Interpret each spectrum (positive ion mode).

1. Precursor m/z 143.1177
143.1174,100 <C7H15N2O+ precursor>
101.1074,59 <C5H13N2+ (C2H2O lost)>
59.0632,44
102.0916,29 <C5H12NO+ (C2H3N lost)>
84.0823,26
60.0473,13
Ion formula probably C7H15N2O+. Another ion of the same compound would help confirm this. Confidence 0.69. RT 215 s.

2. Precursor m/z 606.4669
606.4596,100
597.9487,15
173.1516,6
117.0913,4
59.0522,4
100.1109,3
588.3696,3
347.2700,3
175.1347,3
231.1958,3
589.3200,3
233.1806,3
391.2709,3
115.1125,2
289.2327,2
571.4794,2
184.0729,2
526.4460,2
Fragments with one fitting formula: 115.1125 C7H15O+, 100.1109 C6H14N+. RT 226 s.

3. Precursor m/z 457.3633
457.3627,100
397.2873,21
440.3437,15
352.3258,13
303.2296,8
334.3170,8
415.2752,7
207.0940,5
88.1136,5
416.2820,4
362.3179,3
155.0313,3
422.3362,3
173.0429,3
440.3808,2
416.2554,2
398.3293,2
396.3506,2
Ion formula probably C28H50NaO3+. Another ion of the same compound would help confirm this. RT 233 s.

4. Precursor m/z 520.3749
520.3747,100 <C27H55NO6P+ precursor>
348.3620,20 <C24H46N+>
502.3620,13 <C27H53NO5P+ (H2O lost)>
366.3710,11 <C24H48NO+>
446.3392,4 <C24H49NO4P+ (C3H6O2 lost)>
503.3049,4
414.2617,3
184.0728,1 <C5H15NO4P+>
485.3916,1
344.1156,1
133.0857,1
Probably LPC O-19:2, C27H54NO6P, as [M+H]+. Confidence 0.78. RT 237 s.

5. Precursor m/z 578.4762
578.4811,100 <C35H64NO5+ precursor>
479.3704,93 <C29H51O5+ (C6H13N lost)>
561.4771,26 <C35H63NO4+•>
460.2973,16
404.2426,15
560.4680,11 <C35H62NO4+ (H2O lost)>
543.5465,11
561.4951,10
100.1155,9
534.1815,9
561.2568,8
561.3940,6
527.2149,6
518.2344,6
516.2378,6
321.2536,6
483.8846,6
405.2968,5 <C25H41O4+>
Ion formula probably C35H64NO5+. Confidence 0.54. RT 249 s.

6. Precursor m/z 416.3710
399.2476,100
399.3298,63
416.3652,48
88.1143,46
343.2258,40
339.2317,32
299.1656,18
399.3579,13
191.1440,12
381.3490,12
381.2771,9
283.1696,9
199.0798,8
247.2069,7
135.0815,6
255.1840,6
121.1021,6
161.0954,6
Fragments with one fitting formula: 135.0815 C9H11O+, 121.1021 C9H13+. RT 251 s.

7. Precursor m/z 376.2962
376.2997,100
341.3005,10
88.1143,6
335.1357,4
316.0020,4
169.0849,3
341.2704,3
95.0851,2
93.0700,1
Ion formula probably C22H43KNO+. Another ion of the same compound would help confirm this. RT 271 s.

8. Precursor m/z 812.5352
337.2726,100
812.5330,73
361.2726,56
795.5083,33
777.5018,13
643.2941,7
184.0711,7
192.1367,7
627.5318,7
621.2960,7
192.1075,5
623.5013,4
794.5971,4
Neutral losses: NH3 to 795.5083, H2O + NH3 to 777.5018. RT 280 s.

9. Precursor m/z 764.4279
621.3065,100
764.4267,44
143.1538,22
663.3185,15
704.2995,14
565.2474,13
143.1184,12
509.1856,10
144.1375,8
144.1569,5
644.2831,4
Fragments with one fitting formula: 143.1538 C8H19N2+, 143.1184 C7H15N2O+. RT 283 s.

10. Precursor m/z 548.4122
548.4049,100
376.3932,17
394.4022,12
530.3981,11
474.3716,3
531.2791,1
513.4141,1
Ranked ion formulas (unconfirmed): C33H58NO3S+ (score 0.20, explains 71%). RT 289 s.

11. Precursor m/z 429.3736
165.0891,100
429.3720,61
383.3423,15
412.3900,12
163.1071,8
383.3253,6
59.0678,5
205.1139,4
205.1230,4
Composition C29H49O2+; not identified further. A better scan would help confirm this. RT 312 s.

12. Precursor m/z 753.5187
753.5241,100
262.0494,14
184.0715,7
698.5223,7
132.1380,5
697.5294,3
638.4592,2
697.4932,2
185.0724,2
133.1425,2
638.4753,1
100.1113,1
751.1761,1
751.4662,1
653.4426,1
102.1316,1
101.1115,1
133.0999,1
Fragments with one fitting formula: 132.1380 C7H18NO+, 100.1113 C6H14N+. RT 316 s.

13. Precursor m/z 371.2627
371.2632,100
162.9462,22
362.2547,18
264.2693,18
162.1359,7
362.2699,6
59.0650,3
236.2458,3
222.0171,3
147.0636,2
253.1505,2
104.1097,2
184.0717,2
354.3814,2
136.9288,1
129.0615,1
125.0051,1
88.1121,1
Fragments with one fitting formula: 88.1121 C5H14N+. RT 355 s.

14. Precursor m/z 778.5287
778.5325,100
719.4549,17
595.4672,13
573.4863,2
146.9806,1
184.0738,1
Ion formula probably C42H78NNaO8P+. RT 356 s.

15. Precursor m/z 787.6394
729.5880,100 <C42H81O9+ (C2H6N2 lost)>
184.0729,23 <C9H12O4+•>
727.5695,7 <C42H79O9+ (C2H8N2 lost)>
A weak lead: HexCer 38:2;O3, C44H83NO9, [M+NH4]+. Confidence 0.53. RT 369 s.

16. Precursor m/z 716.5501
716.5524,100 <C40H79NO7P+ precursor>
575.5012,33 <C37H67O4+>
184.0726,20 <C5H15NO4P+>
Likely formula C40H78NO7P ([M+H]+, ion C40H79NO7P+). Likely class: Glycerophospholipids. Confidence 0.81. RT 401 s.

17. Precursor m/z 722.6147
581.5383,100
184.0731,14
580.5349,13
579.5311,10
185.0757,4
Ranked ion formulas (unconfirmed): C39H85N3O6P+ (score 0.19, explains 100%). RT 437 s.

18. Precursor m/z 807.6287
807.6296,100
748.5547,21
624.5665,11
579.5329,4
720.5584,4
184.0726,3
Ion formula probably C45H89N2NaO6P+. A better scan would help confirm this. RT 442 s.

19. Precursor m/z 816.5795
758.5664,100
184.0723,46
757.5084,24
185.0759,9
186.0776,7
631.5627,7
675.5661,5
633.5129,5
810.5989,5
Ion formula probably C46H84NNaO7P+. RT 450 s.

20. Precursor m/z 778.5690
778.5718,100 <C45H81NO7P+ precursor>
387.2889,27 <C25H39O3+>
392.2926,11
637.5527,9
510.2950,2 <C27H45NO6P+>
760.5591,1 <C45H79NO6P+ (H2O lost)>
720.5795,1
184.0731,1 <C5H15NO4P+>
361.2681,1
A weak lead: PE O-40:6, C45H80NO7P, [M+H]+. Confidence 0.55. RT 455 s.

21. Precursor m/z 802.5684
802.5684,100 <C45H82NNaO7P+ precursor>
184.0731,74
759.5290,23 <C43H77NaO7P+ (C2H5N lost)>
185.0765,17
186.0783,12
784.6476,10
744.5916,8
661.5542,4
783.5784,4
784.5638,4 <C45H80NNaO6P+ (H2O lost)>
622.6048,3
742.5619,3
796.6157,3
Ion formula probably C45H82NNaO7P+. Another ion of the same compound would help confirm this. Confidence 0.68. RT 465 s.

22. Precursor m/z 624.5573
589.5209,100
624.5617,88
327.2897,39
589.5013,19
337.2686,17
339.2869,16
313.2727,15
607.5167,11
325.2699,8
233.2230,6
Neutral losses: H2O + NH3 to 589.5209. Ranked ion formulas (unconfirmed): C38H74NO5+ (score 0.27, explains 77%). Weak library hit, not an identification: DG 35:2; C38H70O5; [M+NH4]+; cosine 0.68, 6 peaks. RT 473 s.

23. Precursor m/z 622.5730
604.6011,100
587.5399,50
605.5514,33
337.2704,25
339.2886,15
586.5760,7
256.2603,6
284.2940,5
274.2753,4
Composition C39H76NO4+; not identified further. RT 490 s.

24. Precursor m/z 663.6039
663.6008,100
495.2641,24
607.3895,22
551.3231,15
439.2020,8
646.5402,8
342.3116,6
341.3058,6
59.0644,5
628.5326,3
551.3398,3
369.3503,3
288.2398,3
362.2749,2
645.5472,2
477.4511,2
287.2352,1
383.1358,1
Ion formula probably C41H79N2O4+. Another ion of the same compound would help confirm this. RT 493 s.

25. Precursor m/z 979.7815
962.7509,100 <C57H105NO8P+ (NH3 lost)>
282.2783,85 <C18H36NO+>
979.7946,43
583.5102,37
892.6807,15 <C52H95NO8P+ (C5H13N lost)>
919.6675,12
254.2459,9 <C16H32NO+>
722.5047,8
892.6456,8
919.6110,7
583.4841,7
823.6696,5 <C48H92N2O6P+>
588.5511,4
835.6514,4 <C50H92O7P+>
835.6759,4
Likely formula C57H104NO8P ([M+NH4]+, ion C57H108N2O8P+). Confidence 0.77. RT 494 s.
Chance of each structure for C57H104NO8P [M+NH4]+: CCC=CCC=CCC=CCC=CCC=CCCCCCCCCCCCCCCCCCCCC(=O)OCC(O)COP(=O)(O)OCCNC(=O)CCCCCCCCCCCCCCC, p=23%; CCCCCC=CCC=CCC=CCC=CCC=CCCC(=O)OC(COCCCCCCCCCCCCCC)COP(=O)(O)OCCNC(=O)CCCCCCCCCCCCCCC, p=15%; CCC=CCC=CCC=CCC=CCC=CCCCC(=O)OC(COCCCCCCCCCCCCCCCC)COP(=O)(O)OCCNC(=O)CCCCCCCCCCCCCCC, p=6%; CCC=CCC=CCC=CCC=CCCCCC(=O)OC(COCCCCCCCCCCC=CCCCCCC)COP(=O)(O)OCCNC(=O)CCCCCCCCCCCCCCC, p=4%; not listed, p=52%

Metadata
Species: Homo sapiens
Study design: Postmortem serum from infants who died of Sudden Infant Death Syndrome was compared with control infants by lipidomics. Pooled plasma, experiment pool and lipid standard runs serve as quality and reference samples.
Method: positive mode
Clinical group: Sudden Infant Death Syndrome
Material: postmortem serum
Data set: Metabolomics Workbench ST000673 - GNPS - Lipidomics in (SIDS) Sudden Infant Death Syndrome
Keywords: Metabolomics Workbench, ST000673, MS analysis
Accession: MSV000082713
